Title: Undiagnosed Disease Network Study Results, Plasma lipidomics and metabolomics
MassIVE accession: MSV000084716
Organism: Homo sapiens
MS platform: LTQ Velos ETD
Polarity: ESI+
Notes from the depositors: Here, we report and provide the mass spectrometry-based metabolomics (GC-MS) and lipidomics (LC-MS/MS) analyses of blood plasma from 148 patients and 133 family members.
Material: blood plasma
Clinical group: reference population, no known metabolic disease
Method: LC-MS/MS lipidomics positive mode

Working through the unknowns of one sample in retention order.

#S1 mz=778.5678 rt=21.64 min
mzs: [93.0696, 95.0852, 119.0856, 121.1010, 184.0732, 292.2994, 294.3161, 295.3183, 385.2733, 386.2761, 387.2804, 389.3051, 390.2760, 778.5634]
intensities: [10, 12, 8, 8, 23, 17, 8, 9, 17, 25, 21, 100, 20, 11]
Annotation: Low-mass fragments fit 121.1010 C9H13+, 119.0856 C9H11+, 95.0852 C7H11+, 93.0696 C7H9+.

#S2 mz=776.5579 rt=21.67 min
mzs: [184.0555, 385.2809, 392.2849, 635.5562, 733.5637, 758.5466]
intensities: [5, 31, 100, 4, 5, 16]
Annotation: Ion formula probably C45H79NO7P+. (p = 0.78).
Peak formulas, by exact mass: 758.5466 C45H77NO6P+ (loss of H2O)

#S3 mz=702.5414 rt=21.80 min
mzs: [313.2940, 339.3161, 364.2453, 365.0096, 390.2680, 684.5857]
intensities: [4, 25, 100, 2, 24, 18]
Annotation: Ion formula probably C39H77NO7P+.

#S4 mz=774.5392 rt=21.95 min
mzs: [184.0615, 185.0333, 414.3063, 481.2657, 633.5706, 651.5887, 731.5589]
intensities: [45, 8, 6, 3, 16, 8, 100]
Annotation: Ion formula probably C43H78NNaO7P+. This scan alone may not settle the call. Much of the strong signal is not assigned to this ion.

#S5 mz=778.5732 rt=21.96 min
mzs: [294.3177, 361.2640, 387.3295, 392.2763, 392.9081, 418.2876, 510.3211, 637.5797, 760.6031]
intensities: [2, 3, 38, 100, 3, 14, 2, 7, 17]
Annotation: Ion formula probably C45H81NO7P+. This scan alone may not settle the call.

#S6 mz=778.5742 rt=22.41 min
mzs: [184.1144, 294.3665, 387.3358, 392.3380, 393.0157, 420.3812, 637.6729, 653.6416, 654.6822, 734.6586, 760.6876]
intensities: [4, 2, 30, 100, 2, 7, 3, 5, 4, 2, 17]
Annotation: Ion formula probably C45H81NO7P+. This scan alone may not settle the call.

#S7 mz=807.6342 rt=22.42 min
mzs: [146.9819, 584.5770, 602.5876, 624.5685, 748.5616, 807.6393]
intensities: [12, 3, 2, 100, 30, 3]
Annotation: Tentatively the lipid SM 40:2;O2 (C45H89N2O6P, [M+Na]+). (p = 0.51).
Peak formulas, by exact mass: 807.6393 C45H89N2NaO6P+ (precursor) | 748.5616 C42H80NNaO6P+ (loss of C3H9N) | 146.9819 C2H5NaO4P+

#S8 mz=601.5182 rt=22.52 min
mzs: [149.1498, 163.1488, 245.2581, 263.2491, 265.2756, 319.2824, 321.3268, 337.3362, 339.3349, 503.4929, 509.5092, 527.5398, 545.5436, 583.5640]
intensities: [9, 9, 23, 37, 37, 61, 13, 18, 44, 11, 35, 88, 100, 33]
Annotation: Ion formula probably C39H69O4+.

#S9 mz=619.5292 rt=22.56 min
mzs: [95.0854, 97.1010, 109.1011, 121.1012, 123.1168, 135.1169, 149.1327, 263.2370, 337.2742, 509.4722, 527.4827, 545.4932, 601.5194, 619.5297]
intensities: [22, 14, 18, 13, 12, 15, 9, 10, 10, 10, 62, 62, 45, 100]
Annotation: Likely formula C39H70O5 ([M+H]+, ion C39H71O5+). (p = 0.85).
Peak formulas, by exact mass: 619.5297 C39H71O5+ (precursor) | 601.5194 C39H69O4+ (loss of H2O) | 545.4932 C36H65O3+ (loss of C3H6O2) | 527.4827 C36H63O2+ (loss of C3H8O3) | 509.4722 C36H61O+ | 337.2742 C21H37O3+ | 263.2370 C18H31O+ | 149.1327 C11H17+ | 135.1169 C10H15+ | 123.1168 C9H15+ | 121.1012 C9H13+ | 109.1011 C8H13+ | 97.1010 C7H13+ | 95.0854 C7H11+

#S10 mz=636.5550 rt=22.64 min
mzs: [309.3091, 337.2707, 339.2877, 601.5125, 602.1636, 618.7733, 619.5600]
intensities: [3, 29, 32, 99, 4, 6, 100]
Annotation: Composition C39H74NO5+; not identified further. This scan alone may not settle the call.

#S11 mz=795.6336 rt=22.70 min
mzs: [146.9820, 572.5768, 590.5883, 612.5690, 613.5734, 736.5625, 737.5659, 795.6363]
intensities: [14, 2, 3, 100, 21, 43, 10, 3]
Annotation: Likely formula C44H89N2O6P ([M+Na]+, ion C44H89N2NaO6P+). (p = 0.78).
Peak formulas, by exact mass: 795.6363 C44H89N2NaO6P+ (precursor) | 736.5625 C41H80NNaO6P+ (loss of C3H9N) | 146.9820 C2H5NaO4P+

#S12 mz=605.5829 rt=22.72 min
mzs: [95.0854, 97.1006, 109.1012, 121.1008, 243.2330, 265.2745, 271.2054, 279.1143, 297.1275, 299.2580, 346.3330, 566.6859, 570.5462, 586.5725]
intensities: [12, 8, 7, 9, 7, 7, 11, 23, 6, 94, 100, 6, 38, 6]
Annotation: Precursor loses H2O + NH3 to 570.5462. Low-mass fragments fit 121.1008 C9H13+, 109.1012 C8H13+, 97.1006 C7H13+, 95.0854 C7H11+.

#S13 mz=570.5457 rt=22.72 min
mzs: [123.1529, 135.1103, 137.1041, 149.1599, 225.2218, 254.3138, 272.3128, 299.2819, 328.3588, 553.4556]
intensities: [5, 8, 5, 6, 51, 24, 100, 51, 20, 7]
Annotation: Ion formula probably C35H72NO4+.

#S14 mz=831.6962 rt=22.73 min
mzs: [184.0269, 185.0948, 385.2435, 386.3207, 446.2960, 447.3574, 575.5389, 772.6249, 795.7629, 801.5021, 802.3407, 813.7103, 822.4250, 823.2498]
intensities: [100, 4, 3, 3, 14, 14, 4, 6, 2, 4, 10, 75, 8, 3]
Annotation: Ion formula probably C47H96N2O7P+. This scan alone may not settle the call.

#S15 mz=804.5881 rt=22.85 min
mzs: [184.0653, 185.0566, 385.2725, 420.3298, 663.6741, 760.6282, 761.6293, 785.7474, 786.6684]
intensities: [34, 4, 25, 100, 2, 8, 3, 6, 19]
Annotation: Ion formula probably C47H83NO7P+.

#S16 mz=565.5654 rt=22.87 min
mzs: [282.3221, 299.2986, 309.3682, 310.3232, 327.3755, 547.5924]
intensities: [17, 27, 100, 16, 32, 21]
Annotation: Composition C36H73N2O2+; not identified further. This scan alone may not settle the call. Much of the strong signal is not assigned to this ion.

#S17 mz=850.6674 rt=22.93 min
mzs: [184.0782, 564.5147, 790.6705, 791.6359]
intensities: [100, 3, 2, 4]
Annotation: Composition C50H93NO7P+; not identified further. This scan alone may not settle the call. Much of the strong signal is not assigned to this ion.

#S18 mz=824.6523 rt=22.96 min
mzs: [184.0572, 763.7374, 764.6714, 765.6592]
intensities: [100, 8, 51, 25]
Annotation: Ion formula probably C48H91NO7P+. This scan alone may not settle the call.

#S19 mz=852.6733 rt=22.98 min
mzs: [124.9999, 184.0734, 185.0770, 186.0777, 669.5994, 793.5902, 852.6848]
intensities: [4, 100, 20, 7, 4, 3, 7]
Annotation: Probably PC O-42:5, C50H92NO7P, as [M+H]+. What was isolated is the M+2 isotope of that ion. (p = 0.75)

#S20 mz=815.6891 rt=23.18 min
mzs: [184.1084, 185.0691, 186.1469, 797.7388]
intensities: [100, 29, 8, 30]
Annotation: Tentatively the lipid SM 42:2;O2 (C47H93N2O6P, [M+H]+). What was isolated is the M+2 isotope of that ion. (p = 0.57)

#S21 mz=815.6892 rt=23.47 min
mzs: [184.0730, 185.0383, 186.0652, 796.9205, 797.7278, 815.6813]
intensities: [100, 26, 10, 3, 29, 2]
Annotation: Tentatively the lipid SM 42:2;O2 (C47H93N2O6P, [M+H]+). What was isolated is the M+2 isotope of that ion. (p = 0.58)

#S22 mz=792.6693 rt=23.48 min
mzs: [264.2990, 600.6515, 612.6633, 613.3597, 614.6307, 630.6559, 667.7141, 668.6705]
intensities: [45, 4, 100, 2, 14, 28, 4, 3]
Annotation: Composition C48H90NO7+; not identified further. This scan alone may not settle the call.

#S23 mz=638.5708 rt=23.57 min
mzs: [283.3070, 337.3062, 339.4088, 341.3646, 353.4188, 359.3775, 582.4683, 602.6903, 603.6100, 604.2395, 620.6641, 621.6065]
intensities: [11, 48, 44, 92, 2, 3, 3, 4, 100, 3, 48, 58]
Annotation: Ion formula probably C39H76NO5+. This scan alone may not settle the call. Much of the strong signal is not assigned to this ion.

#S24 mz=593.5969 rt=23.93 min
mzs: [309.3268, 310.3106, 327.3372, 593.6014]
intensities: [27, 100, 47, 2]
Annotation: Likely CCCCCCCCCCCCCCCCCC(=O)NCCNC(=O)CCCCCCCCCCCCCCCCC or a close isomer (C38H76N2O2, [M+H]+). Class: Fatty Acyls. (p = 0.75).
Chance of each structure for C38H76N2O2 [M+H]+: 0.75 CCCCCCCCCCCCCCCCCC(=O)NCCNC(=O)CCCCCCCCCCCCCCCCC | 0.25 other
Peak formulas, by exact mass: 593.6014 C38H77N2O2+ (precursor) | 327.3372 C20H43N2O+ | 310.3106 C20H40NO+ | 309.3268 C20H41N2+

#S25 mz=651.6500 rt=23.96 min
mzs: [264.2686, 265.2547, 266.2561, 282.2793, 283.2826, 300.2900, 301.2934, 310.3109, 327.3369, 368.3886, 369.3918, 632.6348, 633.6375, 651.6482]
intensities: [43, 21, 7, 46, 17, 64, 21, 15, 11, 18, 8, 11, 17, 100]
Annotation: Likely inorganic or metal-containing ion. This scan alone may not settle the call. (p = 0.78)

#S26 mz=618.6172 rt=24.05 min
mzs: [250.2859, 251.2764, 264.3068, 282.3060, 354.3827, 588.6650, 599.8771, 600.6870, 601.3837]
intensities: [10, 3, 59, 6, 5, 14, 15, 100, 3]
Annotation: Composition C41H80NO2+; not identified further. This scan alone may not settle the call. Much of the strong signal is not assigned to this ion.

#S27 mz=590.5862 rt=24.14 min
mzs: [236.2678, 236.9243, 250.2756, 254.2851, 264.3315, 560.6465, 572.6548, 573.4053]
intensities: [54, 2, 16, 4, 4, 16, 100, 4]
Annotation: Composition C39H76NO2+; not identified further. This scan alone may not settle the call. Much of the strong signal is not assigned to this ion.

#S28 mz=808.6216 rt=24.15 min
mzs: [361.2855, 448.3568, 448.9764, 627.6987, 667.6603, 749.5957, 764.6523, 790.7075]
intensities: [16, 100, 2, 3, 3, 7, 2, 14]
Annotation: Composition C47H87NO7P+; not identified further. This scan alone may not settle the call. (p = 0.97).
Peak formulas, by exact mass: 448.3568 C24H51NO4P+ | 361.2855 C20H42O3P+

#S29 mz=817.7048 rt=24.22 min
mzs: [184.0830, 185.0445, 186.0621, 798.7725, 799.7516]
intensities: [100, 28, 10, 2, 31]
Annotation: Ion formula probably C47H96N2O6P+. What was isolated is the M+2 isotope of that ion.
